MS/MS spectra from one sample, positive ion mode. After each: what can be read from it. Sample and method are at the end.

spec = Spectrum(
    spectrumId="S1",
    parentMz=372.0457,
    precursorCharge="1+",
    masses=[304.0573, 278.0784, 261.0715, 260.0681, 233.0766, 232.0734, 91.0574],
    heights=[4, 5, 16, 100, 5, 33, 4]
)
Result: Candidate ion formulas, none certain: C10H19N3O6PS2+, score 0.12. Retention 33 s.

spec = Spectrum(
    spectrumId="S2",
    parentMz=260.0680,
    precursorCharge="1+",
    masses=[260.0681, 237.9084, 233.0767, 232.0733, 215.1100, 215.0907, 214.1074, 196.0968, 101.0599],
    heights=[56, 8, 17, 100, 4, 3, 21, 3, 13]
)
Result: Candidate ion formulas, none certain: C10H15NO5P+, score 0.17; C12H10N3O4+, score 0.11. Precursor loses CO to 232.0733. Retention 33 s.

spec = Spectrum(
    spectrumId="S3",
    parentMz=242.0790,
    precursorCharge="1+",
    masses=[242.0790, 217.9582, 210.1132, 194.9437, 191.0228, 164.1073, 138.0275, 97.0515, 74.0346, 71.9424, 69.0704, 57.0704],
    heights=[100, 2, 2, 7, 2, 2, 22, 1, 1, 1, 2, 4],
    annotation=["C12H13NNaO3+ (precursor)", "", "", "", "", "", "", "", "", "", "C5H9+ loss of C7H4NNaO3", "C4H9+ loss of C8H4NNaO3"]
)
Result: Ion formula probably C12H13NNaO3+. This ion alone may not settle the call. Retention 33 s.

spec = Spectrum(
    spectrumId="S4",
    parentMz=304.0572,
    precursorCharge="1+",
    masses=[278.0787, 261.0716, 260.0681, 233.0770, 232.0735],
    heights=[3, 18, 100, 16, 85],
    annotation=["", "", "C15H11NNaO2+ loss of CO2", "", ""]
)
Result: Ion formula probably C16H11NNaO4+. Retention 34 s.
Structure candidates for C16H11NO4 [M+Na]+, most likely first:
O=C(O)C(=O)N1c2ccccc2CC(=O)c2ccccc21 (in silico): 6%
O=C(O)C(=O)N1c2ccccc2C2OC2c2ccccc21 (in silico): 4%
not listed: 90%

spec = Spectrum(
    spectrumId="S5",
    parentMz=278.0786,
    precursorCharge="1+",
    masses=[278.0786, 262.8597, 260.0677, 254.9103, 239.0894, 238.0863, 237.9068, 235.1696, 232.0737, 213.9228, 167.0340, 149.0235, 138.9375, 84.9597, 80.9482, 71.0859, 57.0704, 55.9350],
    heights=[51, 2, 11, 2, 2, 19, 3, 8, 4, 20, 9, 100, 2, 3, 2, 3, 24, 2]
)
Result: Candidate ion formulas, none certain: C12H12N3O5+, score 0.45; C10H17NO6P+, score 0.42. Precursor loses H2O to 260.0677. By mass alone: 57.0704 C4H9+. Retention 34 s.

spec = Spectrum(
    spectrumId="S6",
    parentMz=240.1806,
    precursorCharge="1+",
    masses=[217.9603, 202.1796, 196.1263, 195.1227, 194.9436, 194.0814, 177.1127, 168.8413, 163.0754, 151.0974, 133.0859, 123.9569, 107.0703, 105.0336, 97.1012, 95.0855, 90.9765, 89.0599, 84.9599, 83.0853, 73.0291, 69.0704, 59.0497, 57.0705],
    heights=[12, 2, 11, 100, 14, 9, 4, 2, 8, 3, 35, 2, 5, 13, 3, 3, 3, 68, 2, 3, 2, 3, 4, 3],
    annotation=["", "", "", "C8H19O5+ loss of C2H7N", "", "", "C8H17O4+ loss of C2H9NO", "", "", "", "", "", "C4H11O3+ (*OCCOCCO)", "", "", "", "", "C4H9O2+ loss of C6H17NO3", "", "", "", "", "", ""]
)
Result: Likely 3,6,9,12-Tetraoxatetradecan-1-ol, CCOCCOCCOCCOCCO (C10H22O5, [M+NH4]+). Retention 36 s.
Structure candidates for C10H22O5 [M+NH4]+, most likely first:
3,6,9,12-Tetraoxatetradecan-1-ol, CCOCCOCCOCCOCCO: 71%
not listed: 29%

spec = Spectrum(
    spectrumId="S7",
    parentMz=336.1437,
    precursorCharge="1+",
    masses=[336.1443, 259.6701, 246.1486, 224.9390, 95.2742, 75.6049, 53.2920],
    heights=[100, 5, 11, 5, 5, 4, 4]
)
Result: Composition C17H22NO6+; not identified further. This ion alone may not settle the call. Retention 37 s.

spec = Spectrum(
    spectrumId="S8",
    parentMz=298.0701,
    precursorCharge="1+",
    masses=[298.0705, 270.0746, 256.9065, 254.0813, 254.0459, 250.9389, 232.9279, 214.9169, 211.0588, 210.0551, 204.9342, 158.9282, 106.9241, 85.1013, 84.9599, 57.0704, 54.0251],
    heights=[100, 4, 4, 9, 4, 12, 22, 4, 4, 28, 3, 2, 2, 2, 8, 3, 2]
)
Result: Precursor loses CO to 270.0746, CO2 to 254.0813. By mass alone: 85.1013 C6H13+, 57.0704 C4H9+. Retention 39 s.

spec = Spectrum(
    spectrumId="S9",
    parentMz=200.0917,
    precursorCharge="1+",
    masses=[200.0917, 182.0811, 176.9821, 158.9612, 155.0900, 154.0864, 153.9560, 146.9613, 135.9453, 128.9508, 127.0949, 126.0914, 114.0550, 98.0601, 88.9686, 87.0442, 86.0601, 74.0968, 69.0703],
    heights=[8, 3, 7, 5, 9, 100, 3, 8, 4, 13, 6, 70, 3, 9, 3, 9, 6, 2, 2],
    annotation=["C9H14NO4+ (precursor)", "", "", "", "", "C8H12NO2+ loss of CH2O2", "", "", "", "", "", "C7H12NO+ loss of C2H2O3", "", "C5H8NO+ loss of C4H6O3", "", "C4H7O2+ loss of C5H7NO2", "C4H8NO+ loss of C5H6O3", "", ""]
)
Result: C9H14NO4+; most likely C9H13NO4 as [M+H]+. No structure assigned. Retention 39 s.
Structure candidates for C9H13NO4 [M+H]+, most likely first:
4-(2,6-dioxopiperidin-1-yl)butanoic acid, O=C(O)CCCN1C(=O)CCCC1=O: 13%
not listed: 87%

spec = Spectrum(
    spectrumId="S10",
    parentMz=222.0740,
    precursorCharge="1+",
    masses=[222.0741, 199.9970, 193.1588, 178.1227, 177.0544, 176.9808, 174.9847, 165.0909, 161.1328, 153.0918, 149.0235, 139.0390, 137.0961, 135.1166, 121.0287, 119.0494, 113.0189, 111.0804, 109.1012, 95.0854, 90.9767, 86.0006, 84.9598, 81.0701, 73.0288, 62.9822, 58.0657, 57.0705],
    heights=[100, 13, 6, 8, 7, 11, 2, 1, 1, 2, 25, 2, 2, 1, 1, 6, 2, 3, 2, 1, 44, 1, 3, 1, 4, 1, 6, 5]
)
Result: Ion formula probably C9H13NNaO4+. This ion alone may not settle the call. Retention 39 s.

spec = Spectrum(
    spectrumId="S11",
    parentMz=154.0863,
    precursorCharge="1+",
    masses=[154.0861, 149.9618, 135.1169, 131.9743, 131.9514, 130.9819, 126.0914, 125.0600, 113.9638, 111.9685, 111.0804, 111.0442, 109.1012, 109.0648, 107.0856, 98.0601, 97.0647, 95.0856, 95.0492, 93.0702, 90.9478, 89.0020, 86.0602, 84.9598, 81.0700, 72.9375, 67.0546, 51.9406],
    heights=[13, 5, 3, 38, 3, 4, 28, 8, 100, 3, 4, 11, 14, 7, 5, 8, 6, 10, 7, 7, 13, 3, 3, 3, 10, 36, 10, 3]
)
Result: Ion formula probably C8H12NO2+. Some main peaks are unassigned, so the spectrum may be mixed. Retention 40 s.

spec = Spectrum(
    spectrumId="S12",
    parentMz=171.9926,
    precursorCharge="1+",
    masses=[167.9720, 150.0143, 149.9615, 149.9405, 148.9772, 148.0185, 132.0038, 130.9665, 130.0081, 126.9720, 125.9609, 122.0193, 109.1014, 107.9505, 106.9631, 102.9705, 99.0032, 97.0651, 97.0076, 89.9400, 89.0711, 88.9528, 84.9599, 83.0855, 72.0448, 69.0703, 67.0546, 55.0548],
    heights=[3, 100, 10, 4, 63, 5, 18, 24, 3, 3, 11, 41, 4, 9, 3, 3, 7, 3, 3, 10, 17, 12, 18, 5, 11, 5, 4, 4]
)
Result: Likely inorganic or metal-containing ion. This scan alone may not settle the call. Retention 41 s.

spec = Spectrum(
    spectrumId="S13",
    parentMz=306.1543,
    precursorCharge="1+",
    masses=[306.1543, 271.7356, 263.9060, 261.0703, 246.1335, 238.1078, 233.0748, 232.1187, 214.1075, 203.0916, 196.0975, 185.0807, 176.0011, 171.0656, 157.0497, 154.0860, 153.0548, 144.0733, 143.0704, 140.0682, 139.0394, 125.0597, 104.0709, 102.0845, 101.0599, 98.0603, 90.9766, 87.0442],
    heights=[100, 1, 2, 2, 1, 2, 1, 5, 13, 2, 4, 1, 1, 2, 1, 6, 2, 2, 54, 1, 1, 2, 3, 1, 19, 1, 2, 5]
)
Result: Candidate ion formulas, none certain: C13H24NO7+, score 0.40. By mass alone: 87.0442 C4H7O2+. Retention 42 s.

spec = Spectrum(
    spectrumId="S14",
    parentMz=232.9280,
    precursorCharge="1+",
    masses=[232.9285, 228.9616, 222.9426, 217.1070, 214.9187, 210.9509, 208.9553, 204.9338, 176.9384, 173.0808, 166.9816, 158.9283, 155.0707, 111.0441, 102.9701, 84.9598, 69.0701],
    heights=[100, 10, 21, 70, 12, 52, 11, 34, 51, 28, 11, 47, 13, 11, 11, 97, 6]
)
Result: Likely inorganic or metal-containing ion. Retention 46 s.

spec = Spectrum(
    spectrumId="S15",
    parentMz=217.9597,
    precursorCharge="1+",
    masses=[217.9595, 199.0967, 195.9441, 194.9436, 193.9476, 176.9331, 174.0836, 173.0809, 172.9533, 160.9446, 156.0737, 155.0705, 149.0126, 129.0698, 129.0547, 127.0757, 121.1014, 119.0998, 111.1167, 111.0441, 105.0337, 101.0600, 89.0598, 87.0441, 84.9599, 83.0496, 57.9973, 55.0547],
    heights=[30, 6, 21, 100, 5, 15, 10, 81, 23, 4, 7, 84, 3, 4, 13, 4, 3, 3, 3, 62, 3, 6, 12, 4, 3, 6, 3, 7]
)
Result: Likely inorganic or metal-containing ion. This scan alone may not settle the call. Retention 47 s.

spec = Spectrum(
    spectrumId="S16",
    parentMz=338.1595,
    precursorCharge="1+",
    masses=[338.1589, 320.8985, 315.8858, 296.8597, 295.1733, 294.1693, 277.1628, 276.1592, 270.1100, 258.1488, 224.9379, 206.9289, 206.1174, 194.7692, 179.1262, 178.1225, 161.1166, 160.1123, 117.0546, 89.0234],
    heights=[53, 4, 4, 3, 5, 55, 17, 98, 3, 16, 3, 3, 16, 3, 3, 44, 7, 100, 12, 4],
    annotation=["C17H24NO6+ (precursor)", "", "", "", "", "C16H24NO4+ loss of CO2", "", "C16H22NO3+ loss of CH2O3", "", "C16H20NO2+ loss of CH4O4", "", "", "C12H16NO2+ loss of C5H8O4", "", "", "C11H16NO+ loss of C6H8O5", "", "C11H14N+ loss of C6H10O6", "C5H9O3+", ""]
)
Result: C17H24NO6+; most likely C17H23NO6 as [M+H]+. No structure assigned. Retention 47 s.

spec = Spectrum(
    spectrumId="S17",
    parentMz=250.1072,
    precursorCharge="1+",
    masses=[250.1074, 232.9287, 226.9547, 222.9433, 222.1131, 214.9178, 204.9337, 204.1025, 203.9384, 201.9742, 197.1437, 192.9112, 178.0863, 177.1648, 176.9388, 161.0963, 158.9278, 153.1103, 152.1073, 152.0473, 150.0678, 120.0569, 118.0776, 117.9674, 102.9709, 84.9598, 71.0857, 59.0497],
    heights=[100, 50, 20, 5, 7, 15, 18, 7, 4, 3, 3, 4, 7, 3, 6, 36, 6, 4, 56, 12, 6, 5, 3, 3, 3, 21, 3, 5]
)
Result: Ion formula probably C11H17NNaO4+. This ion alone may not settle the call. Retention 48 s.

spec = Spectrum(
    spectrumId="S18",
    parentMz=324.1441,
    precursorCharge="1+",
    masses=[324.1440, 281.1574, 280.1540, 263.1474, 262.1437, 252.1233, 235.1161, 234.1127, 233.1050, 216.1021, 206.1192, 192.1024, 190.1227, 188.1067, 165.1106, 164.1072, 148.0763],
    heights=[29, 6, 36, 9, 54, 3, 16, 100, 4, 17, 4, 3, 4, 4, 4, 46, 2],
    annotation=["C16H22NO6+ (precursor)", "", "C15H22NO4+ loss of CO2", "", "C15H20NO3+ loss of CH2O3", "", "", "C13H16NO3+ loss of C3H6O3", "", "C13H14NO2+ loss of C3H8O4", "", "", "C12H16NO+ loss of C4H6O5", "C12H14NO+ loss of C4H8O5", "", "C10H14NO+ loss of C6H8O5", ""]
)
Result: Ion formula probably C16H22NO6+. Retention 50 s.

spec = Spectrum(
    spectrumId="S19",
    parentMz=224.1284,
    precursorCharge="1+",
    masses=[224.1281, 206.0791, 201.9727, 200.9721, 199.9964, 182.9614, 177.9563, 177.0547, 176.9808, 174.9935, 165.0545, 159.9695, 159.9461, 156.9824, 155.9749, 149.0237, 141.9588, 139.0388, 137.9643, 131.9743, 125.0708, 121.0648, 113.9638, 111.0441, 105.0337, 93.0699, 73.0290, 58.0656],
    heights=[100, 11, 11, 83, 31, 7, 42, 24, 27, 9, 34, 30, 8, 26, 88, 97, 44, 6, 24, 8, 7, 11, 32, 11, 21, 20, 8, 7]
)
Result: Ion formula probably C12H18NO3+. The call may need more than this one scan. Some main peaks are unassigned, so the spectrum may be mixed. Retention 52 s.

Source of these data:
Acquired on: Q Exactive
Preparation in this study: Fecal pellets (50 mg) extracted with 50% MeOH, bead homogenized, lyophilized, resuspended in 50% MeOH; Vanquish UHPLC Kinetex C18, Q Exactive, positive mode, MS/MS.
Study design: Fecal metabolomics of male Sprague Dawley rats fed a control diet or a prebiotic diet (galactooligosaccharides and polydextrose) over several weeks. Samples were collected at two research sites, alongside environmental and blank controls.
Sample metadata: run type: standard; material: sulfa drug standard mix (sulfamethazine, sulfamethizole, sulfachloropyridazine, amitriptyline, coumarin 314)
Study: ONR RatStudy
